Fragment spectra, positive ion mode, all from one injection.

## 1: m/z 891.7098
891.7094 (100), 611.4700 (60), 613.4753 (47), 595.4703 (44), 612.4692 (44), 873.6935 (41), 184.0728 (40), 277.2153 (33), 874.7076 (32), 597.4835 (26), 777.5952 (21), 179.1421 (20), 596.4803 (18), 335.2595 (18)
Formula: undetermined. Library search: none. It comes off at 10.7 min.

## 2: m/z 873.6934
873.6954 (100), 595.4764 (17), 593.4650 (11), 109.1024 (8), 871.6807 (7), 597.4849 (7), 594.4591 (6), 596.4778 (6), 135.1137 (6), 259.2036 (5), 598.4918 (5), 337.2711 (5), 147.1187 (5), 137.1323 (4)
Tentative composition C55H94NaO6+. It comes off at 10.7 min.

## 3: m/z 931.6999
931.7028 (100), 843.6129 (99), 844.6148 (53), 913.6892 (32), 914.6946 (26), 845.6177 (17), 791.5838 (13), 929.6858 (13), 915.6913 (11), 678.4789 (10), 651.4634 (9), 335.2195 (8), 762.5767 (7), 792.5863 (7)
Tentative composition C57H96NaO8+. It comes off at 10.8 min.
Peaks: 335.2195 = C18H32NaO4+ | 651.4634 = C41H63O6+ | 791.5838 = C50H79O7+ loss of C7H17NaO | 843.6129 = C52H84NaO7+ loss of C5H12O | 913.6892 = C57H94NaO7+ loss of H2O | 914.6946 = C57H95NaO7+• | 931.7028 = C57H96NaO8+ (precursor)

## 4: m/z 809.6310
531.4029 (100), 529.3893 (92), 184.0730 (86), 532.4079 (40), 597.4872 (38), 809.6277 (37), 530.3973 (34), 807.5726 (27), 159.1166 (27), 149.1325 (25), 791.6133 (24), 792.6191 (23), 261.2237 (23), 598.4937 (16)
Low-mass fragments fit 159.1166 C12H15+, 149.1325 C11H17+. Formula: undetermined. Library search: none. It comes off at 10.8 min.

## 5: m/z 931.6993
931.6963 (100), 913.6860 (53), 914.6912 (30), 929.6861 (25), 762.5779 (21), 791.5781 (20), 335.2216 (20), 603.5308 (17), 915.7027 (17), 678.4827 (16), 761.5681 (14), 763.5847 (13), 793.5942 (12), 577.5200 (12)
Mass differences fit H2O to 913.6860. Formula: undetermined. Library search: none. It comes off at 11.1 min.

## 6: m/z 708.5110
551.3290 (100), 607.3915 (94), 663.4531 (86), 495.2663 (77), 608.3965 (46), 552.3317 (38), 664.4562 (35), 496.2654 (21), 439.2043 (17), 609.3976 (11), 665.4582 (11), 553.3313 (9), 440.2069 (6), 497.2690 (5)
Mass differences fit C2H7N to 663.4531. Candidate ion formulas, none certain: C44H71NO4P+, score 0.13. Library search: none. It comes off at 11.8 min.

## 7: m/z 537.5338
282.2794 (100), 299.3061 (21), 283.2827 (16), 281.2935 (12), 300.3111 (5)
[M+H]+ of C34H68N2O2; a weak lead is N-[2-(hexadecanoylamino)ethyl]hexadecanamide, CCCCCCCCCCCCCCCC(=O)NCCNC(=O)CCCCCCCCCCCCCCC or something close to it. Likely class: Fatty Acyls. Estimated probability 0.68. It comes off at 11.9 min.
Candidates for C34H68N2O2 [M+H]+, with the chance of each: N-[2-(hexadecanoylamino)ethyl]hexadecanamide, CCCCCCCCCCCCCCCC(=O)NCCNC(=O)CCCCCCCCCCCCCCC, p=0.68 | not listed, p=0.32
Peaks: 282.2794 = C18H36NO+ | 299.3061 = C18H39N2O+

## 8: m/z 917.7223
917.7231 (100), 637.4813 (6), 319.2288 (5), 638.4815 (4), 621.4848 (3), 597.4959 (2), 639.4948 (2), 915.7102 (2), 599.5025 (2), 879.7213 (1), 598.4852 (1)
Tentative composition C57H98NaO7+. It comes off at 13.0 min.

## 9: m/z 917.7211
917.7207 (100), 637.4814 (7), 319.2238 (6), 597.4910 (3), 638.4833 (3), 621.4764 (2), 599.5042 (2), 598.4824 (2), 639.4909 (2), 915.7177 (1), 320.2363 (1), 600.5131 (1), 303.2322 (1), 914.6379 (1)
Tentative composition C57H98NaO7+. It comes off at 13.0 min.
Peaks: 303.2322 = C20H31O2+ | 319.2238 = C18H32NaO3+ | 599.5042 = C39H67O4+ | 600.5131 = C39H68O4+•

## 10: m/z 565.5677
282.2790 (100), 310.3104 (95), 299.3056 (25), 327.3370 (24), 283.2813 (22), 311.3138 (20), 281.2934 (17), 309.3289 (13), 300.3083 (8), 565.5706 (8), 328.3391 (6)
Likely N-[2-(hexadecanoylamino)ethyl]octadecanamide, CCCCCCCCCCCCCCCCCC(=O)NCCNC(=O)CCCCCCCCCCCCCCC or a close isomer (C36H72N2O2, [M+H]+). Likely class: Fatty Acyls. Estimated probability 0.73. It comes off at 13.0 min.
Candidates for C36H72N2O2 [M+H]+, with the chance of each: N-[2-(hexadecanoylamino)ethyl]octadecanamide, CCCCCCCCCCCCCCCCCC(=O)NCCNC(=O)CCCCCCCCCCCCCCC, p=0.73 | not listed, p=0.27
Peaks: 282.2790 = C18H36NO+ | 299.3056 = C18H39N2O+ | 310.3104 = C20H40NO+ | 327.3370 = C20H43N2O+ | 565.5706 = C36H73N2O2+ (precursor)

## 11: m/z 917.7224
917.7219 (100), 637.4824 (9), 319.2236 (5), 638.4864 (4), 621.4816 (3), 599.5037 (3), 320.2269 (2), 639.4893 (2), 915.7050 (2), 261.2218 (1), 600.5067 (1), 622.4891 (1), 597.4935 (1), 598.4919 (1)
Tentative composition C57H98NaO7+. It comes off at 13.1 min.
Peaks: 261.2218 = C18H29O+ | 319.2236 = C18H32NaO3+ | 598.4919 = C37H67NaO4+• | 599.5037 = C39H67O4+ | 637.4824 = C41H65O5+ | 917.7219 = C57H98NaO7+ (precursor)

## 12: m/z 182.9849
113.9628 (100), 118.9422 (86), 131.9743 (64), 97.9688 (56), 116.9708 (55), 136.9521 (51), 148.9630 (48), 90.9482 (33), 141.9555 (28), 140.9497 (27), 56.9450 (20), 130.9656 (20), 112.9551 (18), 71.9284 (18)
Likely inorganic or metal-containing ion. Estimated probability 0.80. It comes off at 13.4 min.

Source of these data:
Source given for the study: food metagenome
Instrument: maXis
Preparation in this study: Ethanol extraction of food samples; C18 reversed-phase UHPLC, Bruker maXis Impact QTOF, positive-mode data-dependent LC-MS/MS.
Food description: mazuri elephant supplement 29
Extract: ethanol
Method: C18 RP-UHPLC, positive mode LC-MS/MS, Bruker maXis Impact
Material: Grain_mixtures_zoo_foods_wheat_base
Study: GFOP - Food - Plate22 grain complex
